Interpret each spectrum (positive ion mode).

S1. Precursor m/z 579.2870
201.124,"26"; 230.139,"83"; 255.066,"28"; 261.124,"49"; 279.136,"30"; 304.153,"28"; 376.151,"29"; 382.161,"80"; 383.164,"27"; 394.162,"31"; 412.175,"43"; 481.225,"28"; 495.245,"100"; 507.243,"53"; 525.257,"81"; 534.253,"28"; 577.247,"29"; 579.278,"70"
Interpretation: Precursor loses 3 H2O to 525.257. Formula: undetermined. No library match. tR 3.3 min.

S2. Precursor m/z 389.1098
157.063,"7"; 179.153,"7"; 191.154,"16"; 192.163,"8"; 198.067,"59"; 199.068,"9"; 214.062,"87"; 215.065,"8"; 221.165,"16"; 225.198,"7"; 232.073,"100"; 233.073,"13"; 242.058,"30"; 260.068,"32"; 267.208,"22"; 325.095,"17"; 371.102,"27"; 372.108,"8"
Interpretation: Precursor loses C5H7NO3 to 260.068. Ranked ion formulas (unconfirmed): C17H17N4O7+, score 0.53. Top candidate: [M+H]+ of C17H16N4O7. Under C17H17N4O7+: fragments: 260.068 C12H10N3O4+, 232.073 C11H10N3O3+, 214.062 C11H8N3O2+, 198.067 C11H8N3O+. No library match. tR 3.5 min.

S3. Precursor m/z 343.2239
70.067,"8"; 151.124,"9" [C9H15N2+]; 183.150,"5" [C10H19N2O+]; 193.132,"5"; 211.145,"5" [C11H19N2O2+]; 229.155,"44" [C11H21N2O3+]; 230.159,"9"; 239.081,"5"; 251.177,"7"; 265.192,"28" [C15H25N2O2+ loss of C2H6O3]; 266.195,"6"; 295.204,"7"; 299.101,"6"; 307.201,"9"; 309.087,"15"; 325.212,"17" [C17H29N2O4+ loss of H2O]; 327.099,"8"; 343.223,"100" [C17H31N2O5+ precursor]
Interpretation: Tentative composition C17H31N2O5+. (p = 0.76). tR 3.5 min.

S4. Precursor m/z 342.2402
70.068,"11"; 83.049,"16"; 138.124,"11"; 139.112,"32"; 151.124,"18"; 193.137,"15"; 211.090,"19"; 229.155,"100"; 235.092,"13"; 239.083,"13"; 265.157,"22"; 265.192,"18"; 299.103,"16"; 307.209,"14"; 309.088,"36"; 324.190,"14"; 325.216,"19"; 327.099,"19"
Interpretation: Composition C17H32N3O4+; not identified further. This scan alone may not settle the call. tR 3.5 min.

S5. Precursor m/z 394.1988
86.097,"9" [C5H12N+]; 103.055,"5" [C8H7+]; 120.081,"100" [C8H10N+]; 121.085,"6"; 132.103,"18" [C6H14NO2+]; 201.123,"37" [C9H17N2O3+]; 202.126,"5"; 247.129,"39" [C10H19N2O5+]; 248.133,"4"; 263.102,"8"
Interpretation: Tentatively Phe-Leu-Asp, CC(C)CC(NC(=O)C(N)Cc1ccccc1)C(=O)NC(CC(=O)O)C(=O)O or a related isomer (C19H27N3O6, [M+H]+). (p = 0.52). tR 3.5 min.

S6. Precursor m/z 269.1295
181.077,"22" [C12H9N2+ loss of C4H8O2]; 182.085,"100" [C12H10N2+•]; 183.092,"11" [C12H11N2+ loss of C4H6O2]; 193.079,"10"; 197.072,"75" [C12H9N2O+ loss of C4H8O]; 198.078,"53"; 199.081,"12"; 206.085,"41" [C14H10N2+•]; 207.092,"31" [C14H11N2+ loss of C2H6O2]; 208.099,"16"; 219.092,"59" [C15H11N2+ loss of CH6O2]; 220.098,"25"; 221.107,"22"; 222.112,"12"; 223.123,"23" [C15H15N2+ loss of CH2O2]; 233.107,"47" [C16H13N2+ loss of 2 H2O]; 251.119,"89" [C16H15N2O+ loss of H2O]; 252.122,"10"
Interpretation: Tentatively 5-(9H-pyrido[3,4-b]indol-1-yl)pent-2-ene-1,5-diol, OCC=CCC(O)c1nccc2c1[nH]c1ccccc12 or a related isomer (C16H16N2O2, [M+H]+). Likely class: Harmala alkaloids. (p = 0.50). tR 3.6 min.
Chance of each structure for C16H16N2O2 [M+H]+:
- 40% 5-(9H-pyrido[3,4-b]indol-1-yl)pent-2-ene-1,5-diol, OCC=CCC(O)c1nccc2c1[nH]c1ccccc12
- 8% [(2R,5S)-5-(9H-pyrido[3,4-b]indol-1-yl)oxolan-2-yl]methanol, OCC1CCC(c2nccc3c2[nH]c2ccccc23)O1
- 4% C=C(CO)CC(O)c1nccc2c1[nH]c1ccccc12 (in silico)
- 48% something else

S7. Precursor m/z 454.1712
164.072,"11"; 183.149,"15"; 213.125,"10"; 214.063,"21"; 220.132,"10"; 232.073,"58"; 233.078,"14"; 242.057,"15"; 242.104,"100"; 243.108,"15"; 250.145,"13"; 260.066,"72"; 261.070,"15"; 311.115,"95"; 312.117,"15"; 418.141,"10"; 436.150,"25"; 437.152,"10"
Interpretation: Tentative composition C21H28NO10+. This ion alone may not settle the call. tR 3.6 min.

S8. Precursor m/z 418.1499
255.066,"100" [C15H11O4+]; 256.069,"14"; 257.077,"5"; 297.075,"5"; 415.227,"6"
Interpretation: Tentative composition C21H24NO8+. (p = 0.58). tR 3.7 min.

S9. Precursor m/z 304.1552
134.061,"5" [C8H8NO+]; 144.079,"10"; 146.061,"7" [C9H8NO+]; 158.060,"8" [C10H8NO+]; 159.067,"8"; 160.075,"35"; 172.076,"100" [C11H10NO+]; 173.079,"10"; 182.062,"5"; 188.071,"24" [C11H10NO2+]; 189.079,"6"; 190.088,"9"; 199.064,"8"; 200.071,"95" [C12H10NO2+]; 201.074,"11"; 218.081,"14" [C12H12NO3+ loss of C5H10O]; 271.065,"4"
Interpretation: Likely formula C17H21NO4 ([M+H]+, ion C17H22NO4+). (p = 0.87). tR 3.8 min.

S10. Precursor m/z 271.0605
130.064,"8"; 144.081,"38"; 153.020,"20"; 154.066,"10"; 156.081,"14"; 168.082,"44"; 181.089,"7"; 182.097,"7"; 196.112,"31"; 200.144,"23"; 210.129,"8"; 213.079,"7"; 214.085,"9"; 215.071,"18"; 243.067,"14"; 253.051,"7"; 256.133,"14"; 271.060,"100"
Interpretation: Composition C15H11O5+; not identified further. Some main peaks are unassigned, so the spectrum may be mixed. tR 3.8 min.

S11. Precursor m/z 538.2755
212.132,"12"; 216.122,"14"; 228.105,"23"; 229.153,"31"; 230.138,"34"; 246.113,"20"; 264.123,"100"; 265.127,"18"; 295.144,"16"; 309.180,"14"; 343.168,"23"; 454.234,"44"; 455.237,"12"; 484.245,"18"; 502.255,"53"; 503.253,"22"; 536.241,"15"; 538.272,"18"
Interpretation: Likely formula C26H39N3O9 ([M+H]+, ion C26H40N3O9+). tR 3.9 min.

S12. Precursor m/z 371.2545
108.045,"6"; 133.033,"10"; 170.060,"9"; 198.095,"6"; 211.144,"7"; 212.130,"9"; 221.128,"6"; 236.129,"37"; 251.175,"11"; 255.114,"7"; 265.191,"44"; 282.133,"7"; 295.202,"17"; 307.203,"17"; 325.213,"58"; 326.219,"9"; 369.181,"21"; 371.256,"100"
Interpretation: Precursor loses C2H6O to 325.213. Small ions: 108.045 C6H6NO+. Formula: undetermined. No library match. tR 4.0 min.

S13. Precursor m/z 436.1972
120.045,"14"; 176.070,"8" [C10H10NO2+]; 182.096,"5"; 205.050,"21" [C11H9O4+]; 228.102,"10" [C14H14NO2+]; 236.092,"100" [C12H14NO4+]; 237.096,"12"; 254.103,"36" [C12H16NO5+]; 255.107,"6"; 338.163,"5"; 436.198,"9" [C22H30NO8+ precursor]
Interpretation: Tentative composition C22H30NO8+. This ion alone may not settle the call. (p = 0.63). tR 4.1 min.

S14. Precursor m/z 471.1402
247.087,"37" [C16H11N2O+]; 248.091,"9"; 263.083,"23" [C16H11N2O2+]; 264.088,"5"; 265.098,"8" [C16H13N2O2+]; 281.093,"21" [C16H13N2O3+]; 282.097,"5"; 291.077,"68" [C17H11N2O3+]; 292.082,"14"; 293.094,"6"; 309.087,"100" [C17H13N2O4+]; 310.092,"24"; 393.109,"4" [C21H17N2O6+ loss of C2H6O3]; 471.141,"6" [C23H23N2O9+ precursor]
Interpretation: Likely formula C23H22N2O9 ([M+H]+, ion C23H23N2O9+). (p = 0.72). tR 4.1 min.

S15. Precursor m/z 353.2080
107.060,"5" [C6H7N2+]; 175.123,"51" [C11H15N2+]; 176.126,"6"; 193.133,"12" [C11H17N2O+]; 221.129,"95" [C12H17N2O2+]; 222.132,"11"; 239.140,"9" [C12H19N2O3+]; 351.190,"4"; 353.208,"100" [C18H29N2O5+ precursor]
Interpretation: Likely formula C18H28N2O5 ([M+H]+, ion C18H29N2O5+). (p = 0.72). tR 4.2 min.

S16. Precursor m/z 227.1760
69.071,"5"; 72.046,"10"; 79.057,"5"; 84.082,"5" [C5H10N+]; 86.097,"76" [C5H12N+]; 98.097,"8" [C6H12N+]; 113.036,"10"; 114.092,"32" [C6H12NO+]; 154.160,"100" [C10H20N+ loss of C2H3NO2]; 155.163,"10"; 161.095,"4"; 182.083,"27"; 182.153,"19"; 183.091,"5"; 199.178,"14"; 225.140,"11"; 227.174,"11" [C12H23N2O2+ precursor]
Interpretation: Tentative composition C12H23N2O2+. This spectrum alone may not be enough to confirm it. (p = 0.75). tR 4.3 min.
Chance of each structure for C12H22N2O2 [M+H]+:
- 32% Cyclo(L-leucyl-leucyl), CC(C)CC1NC(=O)C(CC(C)C)NC1=O
- 3% Cyclo-(Leu-Ile), CCC(C)C1N=C(O)C(CC(C)C)N=C1O
- 65% something else

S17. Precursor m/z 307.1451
130.066,"6" [C9H8N+]; 144.081,"6" [C10H10N+]; 148.114,"7"; 156.080,"9" [C11H10N+]; 174.090,"5"; 218.099,"6"; 220.111,"6"; 230.097,"20" [C17H12N+ loss of C2H7NO2]; 231.101,"7"; 232.116,"6"; 234.126,"19"; 243.105,"8"; 244.113,"100" [C18H14N+ loss of CH5NO2]; 245.116,"19"; 263.085,"10"; 263.119,"15" [C17H15N2O+ loss of C2H4O]; 272.115,"8"; 290.116,"11"
Interpretation: Tentative composition C19H19N2O2+. This scan alone may not settle the call. (p = 0.76). tR 4.3 min.

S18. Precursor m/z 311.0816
92.050,"18" [C6H6N+]; 108.045,"38" [C6H6NO+]; 127.051,"5" [C5H7N2O2+]; 154.061,"12" [C6H8N3O2+]; 155.069,"8"; 156.012,"42" [C6H6NO2S+]; 156.077,"100" [C6H10N3O2+]; 157.014,"4"; 157.080,"6"; 173.059,"9"; 218.024,"8" [C6H8N3O4S+ loss of C6H7N]; 230.081,"4"; 245.104,"13" [C12H13N4O2+ loss of H2O2S]; 311.080,"16" [C12H15N4O4S+ precursor]
Interpretation: Likely Sulfadimethoxine, COc1cc(NS(=O)(=O)c2ccc(N)cc2)nc(OC)n1 (C12H14N4O4S, [M+H]+). Likely class: Benzene and substituted derivatives. (p = 0.79). tR 4.4 min.
Chance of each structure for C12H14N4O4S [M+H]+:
- 79% Sulfadimethoxine, COc1cc(NS(=O)(=O)c2ccc(N)cc2)nc(OC)n1
- 9% sulphamoprine, COc1cc(OC)nc(NS(=O)(=O)c2ccc(N)cc2)n1
- 5% Sulfadoxine, COc1ncnc(NS(=O)(=O)c2ccc(N)cc2)c1OC
- 7% something else

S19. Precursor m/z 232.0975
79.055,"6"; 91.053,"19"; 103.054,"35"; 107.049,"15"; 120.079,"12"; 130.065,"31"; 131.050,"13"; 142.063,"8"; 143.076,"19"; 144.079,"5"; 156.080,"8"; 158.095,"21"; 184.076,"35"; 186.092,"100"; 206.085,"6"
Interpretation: Precursor loses CH2O2 to 186.092, C5H7NO3 to 103.054. Formula: undetermined. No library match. tR 4.4 min.

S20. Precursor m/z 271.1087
107.037,"5"; 115.054,"11" [C9H7+]; 165.070,"35" [C13H9+]; 167.074,"22" [C12H9N+•]; 168.080,"5" [C12H10N+]; 180.082,"27" [C13H10N+ loss of C2H5NO3]; 181.088,"7"; 182.097,"100" [C13H12N+ loss of C2H3NO3]; 183.103,"4"; 210.091,"29" [C14H12NO+ loss of CH3NO2]; 225.105,"6"; 228.102,"22" [C14H14NO2+ loss of HNCO]
Interpretation: Tentative composition C15H15N2O3+. This scan alone may not settle the call. (p = 0.68). tR 4.4 min.
Chance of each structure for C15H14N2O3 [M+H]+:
- 21% Cuscutamine, O=C(O)C1Cc2c([nH]c3ccccc23)C2CCC(=O)N12
- 4% O=C(O)C1c2[nH]c3ccccc3c2C2CCCN1C2=O
- 75% something else

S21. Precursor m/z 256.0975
115.055,"12" [C9H7+]; 165.070,"33" [C13H9+ loss of C2H5NO3]; 167.073,"21" [C12H9N+•]; 168.080,"6"; 180.081,"25" [C13H10N+ loss of C2H4O3]; 181.088,"9"; 182.097,"100" [C13H12N+ loss of C2H2O3]; 183.100,"11"; 210.092,"27" [C14H12NO+ loss of CH2O2]; 228.102,"22" [C14H14NO2+ loss of CO]
Interpretation: [M+H]+ of C15H13NO3; best candidate, uncertain: O=Cc1ccc2n1C(Cc1ccccc1)C(=O)OC2. (p = 0.54). tR 4.5 min.
Chance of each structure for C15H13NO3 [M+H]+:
- 54% O=Cc1ccc2n1C(Cc1ccccc1)C(=O)OC2
- 4% O=C(O)Cc1cc2c([nH]1)C(=O)c1ccccc1CC2
- 42% something else

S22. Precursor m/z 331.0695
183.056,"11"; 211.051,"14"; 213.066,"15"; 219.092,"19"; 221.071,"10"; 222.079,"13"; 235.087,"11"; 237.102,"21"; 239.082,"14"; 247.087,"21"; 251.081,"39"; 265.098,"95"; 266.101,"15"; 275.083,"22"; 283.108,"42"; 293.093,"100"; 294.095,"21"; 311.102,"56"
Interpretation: Composition C17H12N2NaO4+; not identified further. This ion alone may not settle the call. Some main peaks are unassigned, so the spectrum may be mixed. tR 4.6 min.

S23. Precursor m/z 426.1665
211.052,"10"; 229.061,"13" [C12H9N2O3+]; 247.086,"12" [C16H11N2O+]; 251.081,"12"; 257.057,"8" [C13H9N2O4+]; 263.083,"16" [C16H11N2O2+]; 264.090,"9"; 265.099,"55" [C16H13N2O2+]; 266.098,"10"; 275.083,"24" [C17H11N2O2+]; 283.106,"11" [C13H17NO6+•]; 293.092,"100" [C17H13N2O3+]; 294.095,"25"; 309.089,"8" [C17H13N2O4+]; 311.101,"40"; 329.109,"8"; 408.155,"20"; 426.163,"11" [C22H24N3O6+ precursor]
Interpretation: Tentative composition C22H24N3O6+. (p = 0.70). tR 4.6 min.

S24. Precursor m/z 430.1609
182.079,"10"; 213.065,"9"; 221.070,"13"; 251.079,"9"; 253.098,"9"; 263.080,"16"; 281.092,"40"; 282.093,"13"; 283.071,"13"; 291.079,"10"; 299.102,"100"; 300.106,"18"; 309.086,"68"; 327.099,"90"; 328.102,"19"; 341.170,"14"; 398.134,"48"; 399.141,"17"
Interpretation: Tentative composition C21H24N3O7+. tR 4.7 min.

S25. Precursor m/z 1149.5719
127.039,"18" [C6H7O3+]; 141.018,"15" [C6H5O4+]; 145.050,"13" [C6H9O4+]; 159.030,"7" [C6H7O5+]; 163.061,"13" [C6H11O5+]; 169.050,"9" [C8H9O4+]; 187.060,"29" [C8H11O5+]; 205.071,"100" [C8H13O6+]; 206.073,"9"; 247.082,"14" [C10H15O7+]; 319.102,"11"; 337.115,"8" [C13H21O10+]; 421.346,"35"; 422.349,"12"; 439.358,"55" [C30H47O2+]; 440.361,"19"; 457.366,"19"; 458.373,"8"
Interpretation: Tentatively CC(=O)OC1C(OC2OC(C)C(O)C(O)C2O)C(C)(C)CC2C3=CCC4C5(C)CCC(OC6OC(C(=O)O)C(O)C(OC7OC(CO)C(O)C7O)C6OC6OC(CO)C(O)C(O)C6O)C(C)(C)C5CCC4(C)C3(C)CC(O)C21CO or a related isomer (C55H88O25, [M+H]+). (p = 0.51). tR 4.7 min.

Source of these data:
Source given for the study: food metagenome
Instrument: maXis
Preparation in this study: Ethanol extraction of food and beverage samples; C18 reversed-phase UHPLC; Bruker maXis Impact Q-TOF; positive polarity LC-MS/MS with ramped collision energies.
Method: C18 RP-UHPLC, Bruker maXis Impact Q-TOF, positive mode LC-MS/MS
Extract: ethanol
Material: food and beverage
Study: Global Foodomics dataset 3500
Accession: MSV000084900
